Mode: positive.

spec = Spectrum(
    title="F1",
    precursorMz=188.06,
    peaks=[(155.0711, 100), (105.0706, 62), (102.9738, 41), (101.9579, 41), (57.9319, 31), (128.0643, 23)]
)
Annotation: Likely inorganic or metal-containing ion. This scan alone may not settle the call. Elutes at 14.2 min.

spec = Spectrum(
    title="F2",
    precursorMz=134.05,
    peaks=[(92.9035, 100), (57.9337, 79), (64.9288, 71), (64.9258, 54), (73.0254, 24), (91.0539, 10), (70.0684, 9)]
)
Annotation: Likely inorganic or metal-containing ion. This scan alone may not settle the call. Elutes at 14.2 min.

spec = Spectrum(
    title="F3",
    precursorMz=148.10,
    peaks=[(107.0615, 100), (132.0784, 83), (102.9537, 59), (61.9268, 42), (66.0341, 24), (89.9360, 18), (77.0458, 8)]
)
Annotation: Likely inorganic or metal-containing ion. This scan alone may not settle the call. Elutes at 14.2 min.

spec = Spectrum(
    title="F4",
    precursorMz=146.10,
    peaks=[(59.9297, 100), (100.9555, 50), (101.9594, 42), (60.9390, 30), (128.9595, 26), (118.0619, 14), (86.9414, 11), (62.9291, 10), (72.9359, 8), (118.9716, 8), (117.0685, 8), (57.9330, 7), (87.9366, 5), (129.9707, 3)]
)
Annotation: Likely inorganic or metal-containing ion. Elutes at 14.2 min.

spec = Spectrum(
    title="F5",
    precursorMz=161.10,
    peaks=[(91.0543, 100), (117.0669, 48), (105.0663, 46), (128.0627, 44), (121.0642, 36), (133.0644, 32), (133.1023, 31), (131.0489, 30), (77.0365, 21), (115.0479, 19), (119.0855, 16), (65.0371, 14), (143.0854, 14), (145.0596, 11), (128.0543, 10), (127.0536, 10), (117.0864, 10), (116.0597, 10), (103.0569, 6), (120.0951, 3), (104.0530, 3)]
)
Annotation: Formula: undetermined. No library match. Elutes at 14.2 min.

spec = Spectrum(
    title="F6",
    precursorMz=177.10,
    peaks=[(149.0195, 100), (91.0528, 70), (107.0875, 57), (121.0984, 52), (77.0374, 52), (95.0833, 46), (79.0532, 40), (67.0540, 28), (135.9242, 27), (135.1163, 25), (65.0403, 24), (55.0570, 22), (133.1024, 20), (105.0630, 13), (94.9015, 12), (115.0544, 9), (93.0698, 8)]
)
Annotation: Low-mass fragments fit 93.0698 C7H9+, 67.0540 C5H7+. Formula: undetermined. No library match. Elutes at 14.2 min.

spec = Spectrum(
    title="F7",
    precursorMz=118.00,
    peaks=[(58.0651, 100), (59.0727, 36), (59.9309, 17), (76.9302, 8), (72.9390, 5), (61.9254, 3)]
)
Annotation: Likely inorganic or metal-containing ion. This scan alone may not settle the call. Elutes at 14.2 min.

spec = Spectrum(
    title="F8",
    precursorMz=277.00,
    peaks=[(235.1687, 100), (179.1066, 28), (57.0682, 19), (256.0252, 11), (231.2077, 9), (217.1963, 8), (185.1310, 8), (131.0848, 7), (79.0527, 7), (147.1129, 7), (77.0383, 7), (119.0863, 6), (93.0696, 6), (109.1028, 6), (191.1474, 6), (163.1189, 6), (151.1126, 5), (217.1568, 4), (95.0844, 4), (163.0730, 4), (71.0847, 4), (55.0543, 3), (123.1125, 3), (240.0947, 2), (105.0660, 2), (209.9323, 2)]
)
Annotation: Low-mass fragments fit 93.0696 C7H9+, 77.0383 C6H5+. Formula: undetermined. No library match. Elutes at 14.2 min.

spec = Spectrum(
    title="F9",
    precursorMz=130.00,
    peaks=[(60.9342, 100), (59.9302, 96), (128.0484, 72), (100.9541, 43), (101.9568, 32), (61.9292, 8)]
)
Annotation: Likely inorganic or metal-containing ion. Elutes at 14.2 min.

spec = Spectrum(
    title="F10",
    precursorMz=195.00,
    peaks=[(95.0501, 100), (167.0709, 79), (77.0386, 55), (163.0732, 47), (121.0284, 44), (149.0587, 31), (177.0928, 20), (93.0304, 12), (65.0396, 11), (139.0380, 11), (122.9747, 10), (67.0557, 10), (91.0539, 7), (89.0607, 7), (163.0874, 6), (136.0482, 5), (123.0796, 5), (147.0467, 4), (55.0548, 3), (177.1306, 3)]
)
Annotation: Formula: undetermined. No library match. Elutes at 14.2 min.

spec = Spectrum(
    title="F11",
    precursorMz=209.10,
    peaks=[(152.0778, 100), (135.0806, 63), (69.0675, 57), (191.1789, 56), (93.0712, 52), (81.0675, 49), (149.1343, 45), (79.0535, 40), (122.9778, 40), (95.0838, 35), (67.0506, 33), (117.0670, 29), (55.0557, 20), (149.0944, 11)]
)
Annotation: Likely inorganic or metal-containing ion. This scan alone may not settle the call. Elutes at 14.2 min.

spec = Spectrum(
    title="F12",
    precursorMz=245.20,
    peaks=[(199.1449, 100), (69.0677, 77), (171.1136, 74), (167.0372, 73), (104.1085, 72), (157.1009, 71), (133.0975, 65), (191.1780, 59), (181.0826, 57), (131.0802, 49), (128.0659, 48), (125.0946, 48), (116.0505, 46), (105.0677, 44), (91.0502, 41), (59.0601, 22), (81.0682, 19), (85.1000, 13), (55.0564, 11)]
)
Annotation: Likely inorganic or metal-containing ion. This scan alone may not settle the call. Elutes at 14.2 min.

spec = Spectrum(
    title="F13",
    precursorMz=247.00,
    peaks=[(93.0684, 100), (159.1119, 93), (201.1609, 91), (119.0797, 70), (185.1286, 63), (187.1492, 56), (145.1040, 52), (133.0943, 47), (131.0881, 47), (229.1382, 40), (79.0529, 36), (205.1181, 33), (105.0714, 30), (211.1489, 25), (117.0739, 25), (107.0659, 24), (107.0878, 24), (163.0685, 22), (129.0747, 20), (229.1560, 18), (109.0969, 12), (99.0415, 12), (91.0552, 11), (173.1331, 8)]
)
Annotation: Likely inorganic or metal-containing ion. This scan alone may not settle the call. Elutes at 14.2 min.

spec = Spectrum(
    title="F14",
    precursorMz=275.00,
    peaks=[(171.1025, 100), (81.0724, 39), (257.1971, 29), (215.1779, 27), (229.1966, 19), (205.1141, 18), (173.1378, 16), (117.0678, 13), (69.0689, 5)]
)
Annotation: Likely inorganic or metal-containing ion. This scan alone may not settle the call. Elutes at 14.2 min.

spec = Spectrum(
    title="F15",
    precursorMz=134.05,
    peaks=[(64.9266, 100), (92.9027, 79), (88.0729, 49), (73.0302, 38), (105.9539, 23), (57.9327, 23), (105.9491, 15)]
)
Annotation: Likely inorganic or metal-containing ion. Elutes at 14.3 min.

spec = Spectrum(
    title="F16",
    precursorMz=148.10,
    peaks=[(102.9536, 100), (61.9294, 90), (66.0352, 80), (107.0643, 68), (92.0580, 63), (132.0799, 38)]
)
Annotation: Likely inorganic or metal-containing ion. This scan alone may not settle the call. Elutes at 14.3 min.

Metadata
Organism: Mus musculus
MS platform: ABI Sciex 5600 TripleTOF
This injection: genotype: Ahr knockout (Ahr-/-); treatment: none (chow diet); material: serum; chromatography: Reversed phase; ACQUITY UPLC BEH C18 (100 x 2.1mm,1.7um)
Dataset: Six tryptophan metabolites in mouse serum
